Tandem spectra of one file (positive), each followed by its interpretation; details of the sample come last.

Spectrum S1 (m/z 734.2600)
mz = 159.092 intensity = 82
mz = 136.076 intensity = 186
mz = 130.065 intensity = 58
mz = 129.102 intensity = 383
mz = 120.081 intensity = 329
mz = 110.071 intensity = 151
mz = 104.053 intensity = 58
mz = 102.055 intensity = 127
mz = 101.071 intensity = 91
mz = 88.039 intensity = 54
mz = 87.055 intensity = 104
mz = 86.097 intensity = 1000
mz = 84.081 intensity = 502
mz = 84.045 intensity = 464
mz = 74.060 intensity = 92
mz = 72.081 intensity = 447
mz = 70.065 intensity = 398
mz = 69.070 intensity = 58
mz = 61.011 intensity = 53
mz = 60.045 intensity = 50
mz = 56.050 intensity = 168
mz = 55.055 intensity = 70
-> By mass alone: 159.092 C10H11N2+, 136.076 C8H10NO+, 130.065 C9H8N+, 129.102 C6H13N2O+, 120.081 C8H10N+, 110.071 C5H8N3+, 102.055 C4H8NO2+, 101.071 C4H9N2O+, 88.039 C3H6NO2+, 87.055 C3H7N2O+, 86.097 C5H12N+, 84.081 C5H10N+, 84.045 C4H6NO+, 74.060 C3H8NO+, 72.081 C4H10N+, 70.065 C4H8N+, 69.070 C5H9+, 56.050 C3H6N+, 55.055 C4H7+. Commonly read as 136.076 (tyrosine immonium), 120.081 (phenylalanine immonium), 110.071 (histidine immonium), though other structures fit. It comes off at 285 s.

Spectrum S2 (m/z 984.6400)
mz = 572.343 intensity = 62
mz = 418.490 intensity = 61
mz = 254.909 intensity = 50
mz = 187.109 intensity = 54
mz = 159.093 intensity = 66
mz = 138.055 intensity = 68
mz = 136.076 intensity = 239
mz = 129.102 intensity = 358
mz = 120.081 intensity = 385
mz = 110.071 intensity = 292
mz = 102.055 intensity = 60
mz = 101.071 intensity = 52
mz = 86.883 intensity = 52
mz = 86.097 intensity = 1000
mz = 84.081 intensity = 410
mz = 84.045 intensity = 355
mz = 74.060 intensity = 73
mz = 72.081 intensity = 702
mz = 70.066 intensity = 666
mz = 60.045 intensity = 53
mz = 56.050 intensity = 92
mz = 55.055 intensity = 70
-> By mass alone: 138.055 C7H8NO2+, 136.076 C8H10NO+, 129.102 C6H13N2O+, 120.081 C8H10N+, 110.071 C5H8N3+, 102.055 C4H8NO2+, 101.071 C4H9N2O+, 86.097 C5H12N+, 84.081 C5H10N+, 84.045 C4H6NO+, 74.060 C3H8NO+, 72.081 C4H10N+, 70.066 C4H8N+, 60.045 C2H6NO+, 56.050 C3H6N+, 55.055 C4H7+. Commonly read as 136.076 (tyrosine immonium), 120.081 (phenylalanine immonium), 110.071 (histidine immonium), though other structures fit. It comes off at 316 s.

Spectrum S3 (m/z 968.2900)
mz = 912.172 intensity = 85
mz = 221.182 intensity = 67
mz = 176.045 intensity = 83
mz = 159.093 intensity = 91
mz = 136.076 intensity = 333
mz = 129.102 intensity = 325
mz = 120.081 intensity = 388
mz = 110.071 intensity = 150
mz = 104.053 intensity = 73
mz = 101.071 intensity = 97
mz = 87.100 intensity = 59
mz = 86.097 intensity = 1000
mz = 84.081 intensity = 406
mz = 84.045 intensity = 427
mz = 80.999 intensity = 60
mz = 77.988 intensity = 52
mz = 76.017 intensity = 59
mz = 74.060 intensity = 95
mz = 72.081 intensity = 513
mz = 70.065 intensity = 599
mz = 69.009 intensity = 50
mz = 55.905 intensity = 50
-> By mass alone: 136.076 C8H10NO+, 129.102 C6H13N2O+, 120.081 C8H10N+, 110.071 C5H8N3+, 101.071 C4H9N2O+, 86.097 C5H12N+, 84.081 C5H10N+, 84.045 C4H6NO+, 74.060 C3H8NO+, 72.081 C4H10N+, 70.065 C4H8N+. Commonly read as 136.076 (tyrosine immonium), 120.081 (phenylalanine immonium), 110.071 (histidine immonium), though other structures fit. It comes off at 339 s.

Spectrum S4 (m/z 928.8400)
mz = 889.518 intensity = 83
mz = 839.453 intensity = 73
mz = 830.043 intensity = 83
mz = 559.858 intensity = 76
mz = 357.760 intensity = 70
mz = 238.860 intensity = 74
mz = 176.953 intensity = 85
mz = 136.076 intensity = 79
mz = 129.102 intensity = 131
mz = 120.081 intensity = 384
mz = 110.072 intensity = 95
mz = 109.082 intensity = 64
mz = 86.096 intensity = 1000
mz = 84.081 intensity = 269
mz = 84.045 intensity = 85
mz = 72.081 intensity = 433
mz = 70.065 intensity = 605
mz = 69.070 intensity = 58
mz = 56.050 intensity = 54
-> By mass alone: 136.076 C8H10NO+, 129.102 C6H13N2O+, 120.081 C8H10N+, 110.072 C5H8N3+, 86.096 C5H12N+, 84.081 C5H10N+, 84.045 C4H6NO+, 72.081 C4H10N+, 70.065 C4H8N+, 69.070 C5H9+, 56.050 C3H6N+. Commonly read as 120.081 (phenylalanine immonium), 86.096 (leucine or isoleucine immonium), 84.081 (lysine or pipecolate immonium), though other structures fit. It comes off at 344 s.

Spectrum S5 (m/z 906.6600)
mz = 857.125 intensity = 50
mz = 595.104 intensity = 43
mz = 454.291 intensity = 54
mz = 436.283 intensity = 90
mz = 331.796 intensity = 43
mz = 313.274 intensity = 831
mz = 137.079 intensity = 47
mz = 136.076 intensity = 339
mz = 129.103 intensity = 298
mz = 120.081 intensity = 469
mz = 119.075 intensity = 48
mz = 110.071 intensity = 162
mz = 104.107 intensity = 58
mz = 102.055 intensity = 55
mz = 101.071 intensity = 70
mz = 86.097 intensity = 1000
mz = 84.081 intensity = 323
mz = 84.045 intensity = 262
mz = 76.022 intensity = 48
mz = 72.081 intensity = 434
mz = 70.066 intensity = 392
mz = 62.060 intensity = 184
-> By mass alone: 136.076 C8H10NO+, 129.103 C6H13N2O+, 120.081 C8H10N+, 110.071 C5H8N3+, 104.107 C5H14NO+, 102.055 C4H8NO2+, 101.071 C4H9N2O+, 86.097 C5H12N+, 84.081 C5H10N+, 84.045 C4H6NO+, 72.081 C4H10N+, 70.066 C4H8N+, 62.060 C2H8NO+. Commonly read as 136.076 (tyrosine immonium), 120.081 (phenylalanine immonium), 110.071 (histidine immonium), though other structures fit. It comes off at 368 s.

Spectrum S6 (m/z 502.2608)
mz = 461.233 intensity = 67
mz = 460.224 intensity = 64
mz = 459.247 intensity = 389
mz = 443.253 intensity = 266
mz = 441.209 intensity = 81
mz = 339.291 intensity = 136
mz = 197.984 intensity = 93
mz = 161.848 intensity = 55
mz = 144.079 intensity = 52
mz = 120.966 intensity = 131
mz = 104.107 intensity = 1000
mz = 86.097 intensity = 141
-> By mass alone: 104.107 C5H14NO+, 86.097 C5H12N+. Commonly read as 104.107 (choline), though other structures fit. It comes off at 392 s.

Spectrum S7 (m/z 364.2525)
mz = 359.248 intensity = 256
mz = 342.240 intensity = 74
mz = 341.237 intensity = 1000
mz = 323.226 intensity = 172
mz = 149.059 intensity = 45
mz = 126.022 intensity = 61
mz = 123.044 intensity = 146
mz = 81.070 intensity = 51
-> By mass alone: 123.044 C7H7O2+, 81.070 C6H9+. It comes off at 404 s.

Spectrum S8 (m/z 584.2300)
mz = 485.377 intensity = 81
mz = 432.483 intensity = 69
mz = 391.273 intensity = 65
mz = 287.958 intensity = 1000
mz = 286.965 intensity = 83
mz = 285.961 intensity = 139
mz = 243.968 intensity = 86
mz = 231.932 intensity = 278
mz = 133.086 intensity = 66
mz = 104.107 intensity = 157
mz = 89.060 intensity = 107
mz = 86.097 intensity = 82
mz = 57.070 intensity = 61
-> By mass alone: 133.086 C6H13O3+, 104.107 C5H14NO+, 89.060 C4H9O2+, 86.097 C5H12N+, 57.070 C4H9+. Commonly read as 104.107 (choline), though other structures fit. It comes off at 414 s.

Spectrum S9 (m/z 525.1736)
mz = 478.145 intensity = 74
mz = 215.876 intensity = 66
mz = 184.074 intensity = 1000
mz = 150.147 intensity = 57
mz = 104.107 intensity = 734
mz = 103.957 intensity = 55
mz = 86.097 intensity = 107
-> By mass alone: 104.107 C5H14NO+, 86.097 C5H12N+. Commonly read as 104.107 (choline), though other structures fit. It comes off at 530 s.

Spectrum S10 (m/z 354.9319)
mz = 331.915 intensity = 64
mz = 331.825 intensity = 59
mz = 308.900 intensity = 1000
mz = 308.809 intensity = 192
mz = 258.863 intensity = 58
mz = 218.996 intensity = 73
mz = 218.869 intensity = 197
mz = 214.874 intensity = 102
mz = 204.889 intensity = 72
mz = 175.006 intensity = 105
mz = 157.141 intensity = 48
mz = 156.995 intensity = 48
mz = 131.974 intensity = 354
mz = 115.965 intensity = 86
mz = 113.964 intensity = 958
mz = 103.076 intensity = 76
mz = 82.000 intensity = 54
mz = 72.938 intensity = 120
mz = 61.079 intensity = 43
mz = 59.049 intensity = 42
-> Reads as inorganic or metal-containing ion. It comes off at 540 s.

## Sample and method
Source: Mus musculus
MS platform: Q Exactive
This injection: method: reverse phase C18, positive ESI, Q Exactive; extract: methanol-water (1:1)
Dataset: ABX 3D Mouse Plates 1-16
